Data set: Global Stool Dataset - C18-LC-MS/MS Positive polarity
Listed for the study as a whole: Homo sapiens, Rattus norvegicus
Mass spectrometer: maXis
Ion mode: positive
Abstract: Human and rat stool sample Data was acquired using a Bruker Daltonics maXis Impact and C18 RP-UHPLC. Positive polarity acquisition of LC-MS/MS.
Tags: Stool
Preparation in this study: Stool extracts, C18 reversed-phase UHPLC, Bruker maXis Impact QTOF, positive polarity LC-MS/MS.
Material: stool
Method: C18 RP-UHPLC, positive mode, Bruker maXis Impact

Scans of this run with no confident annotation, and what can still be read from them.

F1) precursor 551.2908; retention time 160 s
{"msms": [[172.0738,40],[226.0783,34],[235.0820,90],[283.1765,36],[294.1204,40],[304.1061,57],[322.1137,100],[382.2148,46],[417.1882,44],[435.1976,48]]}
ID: Unknown.

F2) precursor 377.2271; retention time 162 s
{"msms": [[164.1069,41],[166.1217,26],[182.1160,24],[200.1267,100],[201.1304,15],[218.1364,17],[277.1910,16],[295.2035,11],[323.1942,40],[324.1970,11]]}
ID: Ion C17H33N2O7+, likely [M+H]+ of C17H32N2O7; structure open. Confidence 0.76.
Peak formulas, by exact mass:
- 164.1069 C10H14NO+
- 166.1217 C10H16NO+
- 182.1160 C10H16NO2+ (C7H17NO5 lost)
- 200.1267 C10H18NO3+ (C7H15NO4 lost)
- 218.1364 C10H20NO4+ (C7H13NO3 lost)
- 277.1910 C16H25N2O2+ (CH8O5 lost)
- 323.1942 C17H27N2O4+ (3 H2O lost)

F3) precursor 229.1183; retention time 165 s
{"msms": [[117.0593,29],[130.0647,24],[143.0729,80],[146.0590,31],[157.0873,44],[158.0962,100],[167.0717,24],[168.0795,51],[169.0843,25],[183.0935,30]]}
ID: No annotation.

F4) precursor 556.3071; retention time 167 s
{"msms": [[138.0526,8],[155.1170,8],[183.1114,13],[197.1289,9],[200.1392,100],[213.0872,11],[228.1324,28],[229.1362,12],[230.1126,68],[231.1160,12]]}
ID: Best ion formula, uncertain: C24H42N7O8+. Confidence 0.52.
Peak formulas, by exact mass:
- 155.1170 C8H15N2O+
- 183.1114 C9H15N2O2+
- 197.1289 C10H17N2O2+
- 200.1392 C9H18N3O2+
- 228.1324 C10H18N3O3+
Possible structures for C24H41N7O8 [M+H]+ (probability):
- CC(NC(=O)CN)C(=O)NC(C(=O)NC(C(=O)N1CCCC1C(=O)NC(CC(N)=O)C(=O)O)C(C)C)C(C)C: 20%
- none of these: 80%

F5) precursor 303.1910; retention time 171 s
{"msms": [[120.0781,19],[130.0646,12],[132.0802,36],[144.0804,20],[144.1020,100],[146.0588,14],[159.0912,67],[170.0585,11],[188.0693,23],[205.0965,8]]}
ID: Ion C14H27N2O5+, likely [M+H]+ of C14H26N2O5; structure open. This scan alone may not settle the call. Confidence 0.73.
Peak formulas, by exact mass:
- 130.0646 C9H8N+ (C5H19NO5 lost)
- 132.0802 C9H10N+ (C5H17NO5 lost)
- 144.0804 C10H10N+ (C4H17NO5 lost)
- 144.1020 C7H14NO2+ (C7H13NO3 lost)
- 146.0588 C9H8NO+ (C5H19NO4 lost)
- 159.0912 C10H11N2+ (C4H16O5 lost)
- 205.0965 C11H13N2O2+ (C3H14O3 lost)

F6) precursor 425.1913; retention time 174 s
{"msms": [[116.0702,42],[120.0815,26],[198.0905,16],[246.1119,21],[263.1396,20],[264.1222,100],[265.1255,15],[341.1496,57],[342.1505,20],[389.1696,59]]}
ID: Ion C20H29N2O8+, likely [M+H]+ of C20H28N2O8; structure open. Confidence 0.89.
Peak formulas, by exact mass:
- 116.0702 C5H10NO2+
- 120.0815 C8H10N+
- 198.0905 C13H12NO+
- 246.1119 C14H16NO3+ (C6H13NO5 lost)
- 263.1396 C14H19N2O3+ (C6H10O5 lost)
- 264.1222 C14H18NO4+ (C6H11NO4 lost)
- 341.1496 C19H21N2O4+ (CH8O4 lost)
- 389.1696 C20H25N2O6+ (2 H2O lost)
Possible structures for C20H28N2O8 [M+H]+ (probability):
- O=C(CNC(Cc1ccccc1)C(=O)N1CCCC1C(=O)O)C(O)C(O)C(O)CO (in silico): 13%
- O=C(O)C1CCCN1C(=O)C(Cc1ccccc1)NCC1(O)OC(CO)C(O)C1O (in silico): 4%
- none of these: 83%

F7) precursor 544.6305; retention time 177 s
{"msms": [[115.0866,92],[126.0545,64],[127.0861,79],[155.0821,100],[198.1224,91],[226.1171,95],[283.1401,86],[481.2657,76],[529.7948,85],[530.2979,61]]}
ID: Small ions: 115.0866 C5H11N2O+.

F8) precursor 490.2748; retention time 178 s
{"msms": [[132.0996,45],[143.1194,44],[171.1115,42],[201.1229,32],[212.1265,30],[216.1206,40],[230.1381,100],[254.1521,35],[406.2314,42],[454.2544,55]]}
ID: Ion C22H40N3O9+, likely [M+H]+ of C22H39N3O9; structure open. This scan alone may not settle the call. Confidence 0.72.
Peak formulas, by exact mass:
- 171.1115 C8H15N2O2+
- 201.1229 C9H17N2O3+
- 212.1265 C11H18NO3+
- 230.1381 C11H20NO4+
- 254.1521 C17H20NO+
- 406.2314 C21H32N3O5+ (CH8O4 lost)
- 454.2544 C22H36N3O7+ (2 H2O lost)

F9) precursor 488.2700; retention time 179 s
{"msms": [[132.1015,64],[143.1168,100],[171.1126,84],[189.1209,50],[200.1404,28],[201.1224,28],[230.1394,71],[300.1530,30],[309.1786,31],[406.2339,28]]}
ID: Ion C21H38N5O8+, likely [M+H]+ of C21H37N5O8; structure open. This scan alone may not settle the call. Confidence 0.88.
Peak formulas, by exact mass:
- 132.1015 C6H14NO2+
- 143.1168 C7H15N2O+
- 171.1126 C8H15N2O2+
- 201.1224 C9H17N2O3+
- 300.1530 C13H22N3O5+ (C8H16N2O3 lost)

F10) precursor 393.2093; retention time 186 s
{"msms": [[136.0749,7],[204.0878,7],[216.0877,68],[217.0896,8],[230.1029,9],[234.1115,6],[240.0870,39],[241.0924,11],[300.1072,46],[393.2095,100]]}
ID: Best ion formula, uncertain: C19H29N4O5+. This scan alone may not settle the call. Confidence 0.68.
Peak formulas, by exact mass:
- 136.0749 C8H10NO+
- 216.0877 C12H12N2O2+•
- 230.1029 C10H16NO5+ (C9H13N3 lost)
- 234.1115 C13H16NO3+ (C6H13N3O2 lost)
- 240.0870 C11H14NO5+ (C8H15N3 lost)
- 300.1072 C16H16N2O4+•
- 393.2095 C19H29N4O5+ (precursor)

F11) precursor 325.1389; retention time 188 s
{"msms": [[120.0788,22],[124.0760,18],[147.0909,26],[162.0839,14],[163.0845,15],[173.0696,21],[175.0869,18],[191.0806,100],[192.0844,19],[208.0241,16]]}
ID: Candidate ion formulas, none certain: C15H21N2O6+ (70% of fragment height). Precursor loses C6H10O5 to 163.0845. Small ions: 147.0909 C9H11N2+, 124.0760 C7H10NO+.

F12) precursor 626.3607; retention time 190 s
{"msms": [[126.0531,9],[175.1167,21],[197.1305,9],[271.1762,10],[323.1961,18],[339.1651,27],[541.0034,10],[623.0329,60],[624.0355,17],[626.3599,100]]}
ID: No annotation.

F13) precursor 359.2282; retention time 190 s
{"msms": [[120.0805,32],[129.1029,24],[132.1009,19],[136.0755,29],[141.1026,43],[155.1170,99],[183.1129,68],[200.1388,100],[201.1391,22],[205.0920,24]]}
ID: Best ion formula, uncertain: C16H31N4O5+. Confidence 0.52.
Peak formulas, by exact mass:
- 120.0805 C8H10N+
- 129.1029 C6H13N2O+
- 132.1009 C6H14NO2+
- 136.0755 C8H10NO+
- 141.1026 C7H13N2O+
- 155.1170 C8H15N2O+
- 183.1129 C9H15N2O2+ (C7H16N2O3 lost)
- 200.1388 C9H18N3O2+ (C7H13NO3 lost)
- 201.1391 C13H17N2+ (C3H14N2O5 lost)
- 205.0920 C6H13N4O4+ (C10H18O lost)
Possible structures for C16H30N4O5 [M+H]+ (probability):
- Ile-Asn-Ile, CCC(C)C(N)C(=O)NC(CC(N)=O)C(=O)NC(C(=O)O)C(C)CC: 5%
- Ile-Asn-Leu, CCC(C)C(N)C(=O)NC(CC(N)=O)C(=O)NC(CC(C)C)C(=O)O: 5%
- Leu-Asn-Ile, CCC(C)C(NC(=O)C(CC(N)=O)NC(=O)C(N)CC(C)C)C(=O)O: 5%
- Asn-Leu-Leu, CC(C)CC(NC(=O)C(CC(C)C)NC(=O)C(N)CC(N)=O)C(=O)O: 5%
- Leu-Asn-Leu, CC(C)CC(N)C(=O)NC(CC(N)=O)C(=O)NC(CC(C)C)C(=O)O: 4%
- none of these: 76%

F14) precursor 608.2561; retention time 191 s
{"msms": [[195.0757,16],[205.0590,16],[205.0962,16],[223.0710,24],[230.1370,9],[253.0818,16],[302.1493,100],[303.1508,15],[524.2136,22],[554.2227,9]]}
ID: Not annotated.

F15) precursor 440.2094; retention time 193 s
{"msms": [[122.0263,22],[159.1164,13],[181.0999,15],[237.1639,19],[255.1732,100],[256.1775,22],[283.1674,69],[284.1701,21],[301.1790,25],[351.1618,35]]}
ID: Small ions: 159.1164 C12H15+.

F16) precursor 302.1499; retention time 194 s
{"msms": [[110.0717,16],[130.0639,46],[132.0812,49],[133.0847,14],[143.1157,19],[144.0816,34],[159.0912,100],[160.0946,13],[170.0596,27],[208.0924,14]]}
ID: [M+H]+ of C16H19N3O3; a weak lead is trp-pro, NC(Cc1c[nH]c2ccccc12)C(=O)N1CCCC1C(=O)O or something close to it. Confidence 0.56.
Peak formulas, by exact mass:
- 110.0717 C5H8N3+ (C11H12O3 lost)
- 130.0639 C9H8N+ (C7H12N2O3 lost)
- 132.0812 C9H10N+ (C7H10N2O3 lost)
- 159.0912 C10H11N2+ (C6H9NO3 lost)
- 170.0596 C11H8NO+ (C5H12N2O2 lost)
Possible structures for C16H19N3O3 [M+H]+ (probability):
- trp-pro, NC(Cc1c[nH]c2ccccc12)C(=O)N1CCCC1C(=O)O: 41%
- none of these: 59%

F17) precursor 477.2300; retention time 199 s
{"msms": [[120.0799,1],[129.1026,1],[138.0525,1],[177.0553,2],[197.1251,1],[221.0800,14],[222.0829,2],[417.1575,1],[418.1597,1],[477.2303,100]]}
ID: Small ions: 129.1026 C6H13N2O+, 120.0799 C8H10N+.

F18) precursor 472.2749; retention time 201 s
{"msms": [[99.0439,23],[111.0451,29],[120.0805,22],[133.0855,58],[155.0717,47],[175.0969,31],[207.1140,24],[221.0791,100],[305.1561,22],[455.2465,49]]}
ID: Precursor loses NH3 to 455.2465. Small ions: 120.0805 C8H10N+. Possible markers: 120.0805 (phenylalanine immonium).

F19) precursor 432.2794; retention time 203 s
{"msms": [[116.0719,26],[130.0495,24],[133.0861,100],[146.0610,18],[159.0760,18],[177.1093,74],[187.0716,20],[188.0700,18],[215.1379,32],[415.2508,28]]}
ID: Ion formula C18H42NO10+; adduct and structure open. This scan alone may not settle the call.

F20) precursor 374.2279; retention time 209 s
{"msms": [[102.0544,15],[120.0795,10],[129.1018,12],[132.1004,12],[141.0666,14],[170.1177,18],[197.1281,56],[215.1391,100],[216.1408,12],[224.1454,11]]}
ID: Best ion formula, uncertain: C17H32N3O6+. Confidence 0.79.
Peak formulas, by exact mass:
- 102.0544 C4H8NO2+
- 120.0795 C8H10N+
- 129.1018 C6H13N2O+
- 132.1004 C6H14NO2+
- 170.1177 C9H16NO2+
- 197.1281 C10H17N2O2+ (C7H15NO4 lost)
- 215.1391 C10H19N2O3+ (C7H13NO3 lost)
Possible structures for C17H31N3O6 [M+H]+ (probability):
- Glu-Leu-Leu, CC(C)CC(NC(=O)C(CC(C)C)NC(=O)C(N)CCC(=O)O)C(=O)O: 10%
- Glu-Leu-Ile, CCC(C)C(NC(=O)C(CC(C)C)NC(=O)C(N)CCC(=O)O)C(=O)O: 7%
- CC(C)CC(NC(=O)C(CC(C)C)NC(=O)CCC(N)C(=O)O)C(=O)O: 7%
- Glu-Ile-Leu, CCC(C)C(NC(=O)C(N)CCC(=O)O)C(=O)NC(CC(C)C)C(=O)O: 6%
- none of these: 70%

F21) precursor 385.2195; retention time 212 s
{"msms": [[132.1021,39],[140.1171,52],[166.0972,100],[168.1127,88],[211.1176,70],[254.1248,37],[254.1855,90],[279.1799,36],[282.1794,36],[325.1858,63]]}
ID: Small ions: 132.1021 C6H14NO2+.

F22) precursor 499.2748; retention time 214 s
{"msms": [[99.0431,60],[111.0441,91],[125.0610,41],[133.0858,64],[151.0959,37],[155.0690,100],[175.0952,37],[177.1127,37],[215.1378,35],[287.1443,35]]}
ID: No confident match or formula.

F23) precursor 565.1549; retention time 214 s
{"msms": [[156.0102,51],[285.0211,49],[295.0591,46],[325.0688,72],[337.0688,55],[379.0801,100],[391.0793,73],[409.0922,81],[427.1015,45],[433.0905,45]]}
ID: Ion formula C26H29O14+; adduct and structure open. Confidence 1.00.
Peak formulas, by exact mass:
- 285.0211 C11H9O9+
- 295.0591 C17H11O5+
- 325.0688 C18H13O6+
- 337.0688 C19H13O6+
- 427.1015 C22H19O9+ (C4H10O5 lost)
- 433.0905 C24H17O8+ (C2H12O6 lost)

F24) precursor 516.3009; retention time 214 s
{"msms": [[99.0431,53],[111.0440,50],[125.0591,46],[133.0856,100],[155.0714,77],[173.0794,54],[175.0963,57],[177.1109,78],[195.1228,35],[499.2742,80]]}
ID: Best ion formula, uncertain: C22H46NO12+. Confidence 0.81.
Peak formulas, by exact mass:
- 99.0431 C5H7O2+
- 111.0440 C6H7O2+
- 125.0591 C7H9O2+
- 133.0856 C6H13O3+
- 155.0714 C11H9N+•
- 173.0794 C8H13O4+
- 175.0963 C8H15O4+
- 177.1109 C8H17O4+
- 195.1228 C8H19O5+
- 499.2742 C22H43O12+ (NH3 lost)

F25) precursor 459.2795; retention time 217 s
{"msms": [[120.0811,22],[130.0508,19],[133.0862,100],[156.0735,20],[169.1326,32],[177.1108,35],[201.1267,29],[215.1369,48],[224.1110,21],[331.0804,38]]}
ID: Small ions: 133.0862 C6H13O3+, 120.0811 C8H10N+. Possible markers: 133.0862 (polyethylene glycol unit), 120.0811 (phenylalanine immonium).

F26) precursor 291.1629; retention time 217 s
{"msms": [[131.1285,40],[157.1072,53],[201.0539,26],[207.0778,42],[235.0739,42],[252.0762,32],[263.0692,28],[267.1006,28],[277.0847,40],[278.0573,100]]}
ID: Small ions: 131.1285 C5H15N4+.

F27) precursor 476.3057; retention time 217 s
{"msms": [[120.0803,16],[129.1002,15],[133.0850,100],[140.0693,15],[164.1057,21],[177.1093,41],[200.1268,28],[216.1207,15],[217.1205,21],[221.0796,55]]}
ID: Best ion formula, uncertain: C20H46NO11+. This scan alone may not settle the call. Confidence 0.71.
Peak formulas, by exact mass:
- 133.0850 C6H13O3+
- 164.1057 C10H14NO+
- 200.1268 C10H18NO3+
- 216.1207 C10H18NO4+
- 217.1205 C14H17O2+
- 221.0796 C12H13O4+

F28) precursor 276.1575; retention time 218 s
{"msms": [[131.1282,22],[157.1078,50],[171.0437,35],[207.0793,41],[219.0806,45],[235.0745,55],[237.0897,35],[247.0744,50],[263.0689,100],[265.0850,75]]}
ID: Small ions: 131.1282 C5H15N4+.

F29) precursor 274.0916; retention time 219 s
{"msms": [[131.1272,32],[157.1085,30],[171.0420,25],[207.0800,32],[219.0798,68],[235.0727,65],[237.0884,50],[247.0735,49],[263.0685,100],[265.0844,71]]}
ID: No annotation.

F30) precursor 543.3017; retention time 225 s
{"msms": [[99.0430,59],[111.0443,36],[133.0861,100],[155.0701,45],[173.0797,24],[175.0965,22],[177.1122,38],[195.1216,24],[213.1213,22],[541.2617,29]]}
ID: Small ions: 133.0861 C6H13O3+, 111.0443 C6H7O2+. Possible markers: 133.0861 (polyethylene glycol unit).
